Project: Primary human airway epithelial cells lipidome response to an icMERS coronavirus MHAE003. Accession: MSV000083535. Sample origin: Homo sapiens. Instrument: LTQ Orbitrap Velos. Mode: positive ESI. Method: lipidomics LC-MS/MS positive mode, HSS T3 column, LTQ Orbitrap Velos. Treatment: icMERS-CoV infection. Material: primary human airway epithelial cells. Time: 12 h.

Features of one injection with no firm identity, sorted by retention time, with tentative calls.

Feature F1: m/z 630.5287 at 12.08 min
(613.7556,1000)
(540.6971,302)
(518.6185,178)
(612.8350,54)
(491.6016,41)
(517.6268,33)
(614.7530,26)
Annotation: Likely inorganic or metal-containing ion. (p = 0.80)

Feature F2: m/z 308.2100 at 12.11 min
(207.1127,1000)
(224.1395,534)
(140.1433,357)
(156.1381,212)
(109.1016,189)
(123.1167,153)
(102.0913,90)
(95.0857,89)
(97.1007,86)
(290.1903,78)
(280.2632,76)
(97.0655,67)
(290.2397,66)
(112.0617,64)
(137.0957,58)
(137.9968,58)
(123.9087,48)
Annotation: By mass alone: 140.1433 C9H18N+, 123.1167 C9H15+, 109.1016 C8H13+, 97.1007 C7H13+, 97.0655 C6H9O+, 95.0857 C7H11+.

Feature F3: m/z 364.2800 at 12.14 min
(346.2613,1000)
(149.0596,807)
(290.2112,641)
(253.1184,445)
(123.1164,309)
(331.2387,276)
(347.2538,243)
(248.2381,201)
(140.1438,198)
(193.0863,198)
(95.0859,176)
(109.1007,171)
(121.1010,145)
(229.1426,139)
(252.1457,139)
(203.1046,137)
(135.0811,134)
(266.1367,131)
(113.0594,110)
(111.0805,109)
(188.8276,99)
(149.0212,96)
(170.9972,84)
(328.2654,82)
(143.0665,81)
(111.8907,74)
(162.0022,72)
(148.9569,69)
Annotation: Precursor loses NH3 to 347.2538. By mass alone: 140.1438 C9H18N+, 135.0811 C9H11O+, 123.1164 C9H15+, 121.1010 C9H13+, 111.0805 C7H11O+, 109.1007 C8H13+, 95.0859 C7H11+.

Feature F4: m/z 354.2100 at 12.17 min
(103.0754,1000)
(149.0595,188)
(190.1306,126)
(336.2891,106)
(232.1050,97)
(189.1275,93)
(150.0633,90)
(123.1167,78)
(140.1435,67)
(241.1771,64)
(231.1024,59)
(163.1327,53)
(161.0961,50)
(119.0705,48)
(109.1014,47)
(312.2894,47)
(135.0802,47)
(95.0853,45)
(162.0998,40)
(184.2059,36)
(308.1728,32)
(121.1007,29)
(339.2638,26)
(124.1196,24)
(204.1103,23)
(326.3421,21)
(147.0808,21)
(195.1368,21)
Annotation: By mass alone: 163.1327 C8H19O3+, 140.1435 C9H18N+, 123.1167 C9H15+, 103.0754 C5H11O2+. Candidate ion formulas, none certain: C19H32NO3S+ (63% of fragment height).

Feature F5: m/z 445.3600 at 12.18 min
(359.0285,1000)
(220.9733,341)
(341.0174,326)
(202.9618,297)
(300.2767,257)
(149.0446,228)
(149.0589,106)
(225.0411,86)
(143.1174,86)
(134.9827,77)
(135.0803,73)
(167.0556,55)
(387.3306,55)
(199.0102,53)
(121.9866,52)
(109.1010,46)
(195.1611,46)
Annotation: Likely siloxane background ion. (p = 0.95)

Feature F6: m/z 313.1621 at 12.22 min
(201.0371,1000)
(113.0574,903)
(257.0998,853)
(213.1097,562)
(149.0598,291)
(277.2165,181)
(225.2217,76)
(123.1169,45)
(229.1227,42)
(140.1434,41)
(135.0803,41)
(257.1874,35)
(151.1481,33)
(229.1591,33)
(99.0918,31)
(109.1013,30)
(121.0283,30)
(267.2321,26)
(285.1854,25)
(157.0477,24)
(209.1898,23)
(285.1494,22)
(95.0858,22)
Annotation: Likely formula C14H26O6 ([M+Na]+, ion C14H26NaO6+). (p = 0.73).
Ranked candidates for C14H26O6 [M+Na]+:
CC(C)(C)OC(=O)OCCCCOC(=O)OC(C)(C)C (in silico) (14%)
none of these (86%)
Fragment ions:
257.0998 C10H18NaO6+ loss of C4H8
213.1097 C9H18NaO4+ loss of C5H8O2
201.0371 C6H10NaO6+ loss of C8H16
149.0598 C9H9O2+ loss of C5H17NaO4
135.0803 C9H11O+ loss of C5H15NaO5
123.1169 C9H15+ loss of C5H11NaO6
113.0574 C4H10NaO2+

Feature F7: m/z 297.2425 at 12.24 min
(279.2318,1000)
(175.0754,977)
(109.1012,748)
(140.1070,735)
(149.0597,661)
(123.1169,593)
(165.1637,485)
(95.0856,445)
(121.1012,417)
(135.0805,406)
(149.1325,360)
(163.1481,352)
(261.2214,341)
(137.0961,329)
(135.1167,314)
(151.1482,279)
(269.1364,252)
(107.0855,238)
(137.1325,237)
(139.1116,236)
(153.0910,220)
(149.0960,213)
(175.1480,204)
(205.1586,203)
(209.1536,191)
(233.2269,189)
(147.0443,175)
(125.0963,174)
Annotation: Likely formula C18H32O3 ([M+H]+, ion C18H33O3+). (p = 0.85).
Fragment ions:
279.2318 C18H31O2+ loss of H2O
261.2214 C18H29O+ loss of 2 H2O
233.2269 C17H29+ loss of CH2O2 + H2O
209.1536 C13H21O2+ loss of C5H12O
165.1637 C12H21+ loss of C6H12O3
163.1481 C12H19+ loss of C6H14O3
153.0910 C9H13O2+ loss of C9H20O
151.1482 C11H19+ loss of C7H14O3
149.1325 C11H17+ loss of C7H16O3
149.0960 C10H13O+ loss of C8H20O2
139.1116 C9H15O+ loss of C9H18O2
137.1325 C10H17+ loss of C8H16O3
137.0961 C9H13O+ loss of C9H20O2
135.1167 C10H15+ loss of C8H18O3
135.0805 C9H11O+ loss of C9H22O2
125.0963 C8H13O+ loss of C10H20O2
123.1169 C9H15+ loss of C9H18O3
121.1012 C9H13+ loss of C9H20O3
109.1012 C8H13+ loss of C10H20O3
107.0855 C8H11+ loss of C10H22O3
95.0856 C7H11+

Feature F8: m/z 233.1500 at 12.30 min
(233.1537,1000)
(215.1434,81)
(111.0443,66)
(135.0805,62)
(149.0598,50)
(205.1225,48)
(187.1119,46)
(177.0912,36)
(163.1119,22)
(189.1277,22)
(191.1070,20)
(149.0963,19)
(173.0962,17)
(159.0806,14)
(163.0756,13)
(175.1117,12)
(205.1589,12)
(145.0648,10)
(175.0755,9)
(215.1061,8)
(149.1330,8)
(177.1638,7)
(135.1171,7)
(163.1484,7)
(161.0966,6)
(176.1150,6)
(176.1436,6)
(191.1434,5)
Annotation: By mass alone: 163.1484 C12H19+, 149.1330 C11H17+, 135.1171 C10H15+, 111.0443 C6H7O2+.

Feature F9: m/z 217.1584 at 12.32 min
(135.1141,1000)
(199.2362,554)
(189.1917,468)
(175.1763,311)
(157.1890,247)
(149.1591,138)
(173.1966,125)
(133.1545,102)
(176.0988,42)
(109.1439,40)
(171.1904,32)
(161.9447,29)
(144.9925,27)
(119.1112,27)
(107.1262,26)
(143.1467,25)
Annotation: Best ion formula, uncertain: C15H21O+. This scan alone may not settle the call. Much of the strong signal is not assigned to this ion.

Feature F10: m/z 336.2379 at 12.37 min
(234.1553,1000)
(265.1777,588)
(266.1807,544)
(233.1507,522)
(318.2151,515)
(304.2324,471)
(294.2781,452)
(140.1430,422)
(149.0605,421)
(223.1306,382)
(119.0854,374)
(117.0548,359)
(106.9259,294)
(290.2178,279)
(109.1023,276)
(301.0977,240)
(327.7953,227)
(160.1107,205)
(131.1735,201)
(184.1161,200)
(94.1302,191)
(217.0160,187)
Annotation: By mass alone: 140.1430 C9H18N+, 119.0854 C9H11+, 117.0548 C5H9O3+.

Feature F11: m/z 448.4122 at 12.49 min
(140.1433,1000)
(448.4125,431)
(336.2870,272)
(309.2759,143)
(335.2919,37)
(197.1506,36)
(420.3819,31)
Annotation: By mass alone: 140.1433 C9H18N+. Candidate ion formulas, none certain: C29H54NO2+ (48% of fragment height).

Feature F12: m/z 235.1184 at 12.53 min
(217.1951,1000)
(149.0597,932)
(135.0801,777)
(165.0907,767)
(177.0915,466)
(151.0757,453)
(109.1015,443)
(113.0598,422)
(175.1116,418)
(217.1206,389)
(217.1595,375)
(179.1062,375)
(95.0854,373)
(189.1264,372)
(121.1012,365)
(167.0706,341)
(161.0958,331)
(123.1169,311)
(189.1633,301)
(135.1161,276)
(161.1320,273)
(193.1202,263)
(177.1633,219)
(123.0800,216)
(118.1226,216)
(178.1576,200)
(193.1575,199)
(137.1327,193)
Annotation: By mass alone: 161.1320 C12H17+, 113.0598 C6H9O2+, 95.0854 C7H11+.

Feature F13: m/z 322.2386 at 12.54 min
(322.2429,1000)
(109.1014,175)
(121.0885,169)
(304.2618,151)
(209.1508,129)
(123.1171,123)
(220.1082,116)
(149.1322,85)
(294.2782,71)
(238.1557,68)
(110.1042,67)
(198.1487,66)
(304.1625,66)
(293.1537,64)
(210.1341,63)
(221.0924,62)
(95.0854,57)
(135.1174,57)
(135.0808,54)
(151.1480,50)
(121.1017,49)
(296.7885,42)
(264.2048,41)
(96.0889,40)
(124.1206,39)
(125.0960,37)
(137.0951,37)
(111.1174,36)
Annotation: Best ion formula, uncertain: C19H32NO3+. This scan alone may not settle the call.

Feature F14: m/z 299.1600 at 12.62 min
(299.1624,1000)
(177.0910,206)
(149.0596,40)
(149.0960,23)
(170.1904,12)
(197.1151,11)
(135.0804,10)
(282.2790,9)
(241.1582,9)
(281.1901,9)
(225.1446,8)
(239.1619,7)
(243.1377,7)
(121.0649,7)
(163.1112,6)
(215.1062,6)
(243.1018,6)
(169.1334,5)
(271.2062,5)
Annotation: Best ion formula, uncertain: C17H24NaO3+. Another ion of the same compound would help confirm this. (p = 0.53).
Fragment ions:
299.1624 precursor
241.1582 C17H21O+ loss of H3NaO2
197.1151 C9H18NaO3+ loss of C8H6
177.0910 C11H13O2+ loss of C6H11NaO
149.0960 C10H13O+ loss of C7H11NaO2
149.0596 C9H9O2+ loss of C8H15NaO
135.0804 C9H11O+ loss of C8H13NaO2

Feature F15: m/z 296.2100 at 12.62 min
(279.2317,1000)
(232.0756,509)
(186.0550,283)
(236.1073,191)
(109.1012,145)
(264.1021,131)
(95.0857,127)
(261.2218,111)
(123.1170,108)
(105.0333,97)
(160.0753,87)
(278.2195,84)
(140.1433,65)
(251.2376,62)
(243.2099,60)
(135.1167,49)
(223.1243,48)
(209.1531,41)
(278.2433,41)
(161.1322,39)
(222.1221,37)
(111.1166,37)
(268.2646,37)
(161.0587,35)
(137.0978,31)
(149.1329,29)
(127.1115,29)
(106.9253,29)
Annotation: By mass alone: 140.1433 C9H18N+, 123.1170 C9H15+, 109.1012 C8H13+, 95.0857 C7H11+.

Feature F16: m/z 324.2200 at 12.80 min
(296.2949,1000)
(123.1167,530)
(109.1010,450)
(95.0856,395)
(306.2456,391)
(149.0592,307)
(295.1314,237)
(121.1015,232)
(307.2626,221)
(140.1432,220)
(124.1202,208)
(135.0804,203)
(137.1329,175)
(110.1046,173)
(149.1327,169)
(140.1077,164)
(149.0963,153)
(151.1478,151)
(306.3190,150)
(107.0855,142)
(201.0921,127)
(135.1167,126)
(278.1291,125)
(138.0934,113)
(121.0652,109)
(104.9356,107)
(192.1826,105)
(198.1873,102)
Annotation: By mass alone: 151.1478 C11H19+, 149.1327 C11H17+, 140.1432 C9H18N+, 137.1329 C10H17+, 135.1167 C10H15+, 123.1167 C9H15+, 121.1015 C9H13+, 121.0652 C8H9O+, 109.1010 C8H13+, 107.0855 C8H11+, 95.0856 C7H11+.

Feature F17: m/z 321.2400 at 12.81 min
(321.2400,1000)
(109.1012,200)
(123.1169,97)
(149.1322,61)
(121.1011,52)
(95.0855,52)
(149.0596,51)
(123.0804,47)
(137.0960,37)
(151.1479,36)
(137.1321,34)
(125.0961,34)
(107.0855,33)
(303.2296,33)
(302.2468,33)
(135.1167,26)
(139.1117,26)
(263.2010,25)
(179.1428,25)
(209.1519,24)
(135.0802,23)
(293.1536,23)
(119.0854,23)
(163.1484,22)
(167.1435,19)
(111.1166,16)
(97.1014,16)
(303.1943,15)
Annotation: Precursor loses H2O to 303.2296. By mass alone: 167.1435 C11H19O+, 151.1479 C11H19+, 139.1117 C9H15O+, 137.1321 C10H17+, 125.0961 C8H13O+, 123.1169 C9H15+, 121.1011 C9H13+, 119.0854 C9H11+, 111.1166 C8H15+, 109.1012 C8H13+, 107.0855 C8H11+, 97.1014 C7H13+, 95.0855 C7H11+. Candidate ion formulas, none certain: C18H34NaO3+ (96% of fragment height). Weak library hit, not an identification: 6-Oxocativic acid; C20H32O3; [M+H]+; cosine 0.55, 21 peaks.

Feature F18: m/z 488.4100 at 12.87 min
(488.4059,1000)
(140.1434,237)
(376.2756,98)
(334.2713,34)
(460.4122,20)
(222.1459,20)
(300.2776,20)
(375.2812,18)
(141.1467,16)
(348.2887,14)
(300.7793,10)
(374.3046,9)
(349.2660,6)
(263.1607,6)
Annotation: By mass alone: 140.1434 C9H18N+. Candidate ion formulas, none certain: C31H54NO3+ (33% of fragment height).

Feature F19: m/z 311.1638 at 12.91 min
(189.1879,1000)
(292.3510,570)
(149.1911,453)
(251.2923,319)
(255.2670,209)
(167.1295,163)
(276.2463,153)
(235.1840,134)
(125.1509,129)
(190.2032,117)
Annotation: The ion is C20H23O3+. This scan alone may not settle the call. Much of the strong signal is not assigned to this ion.
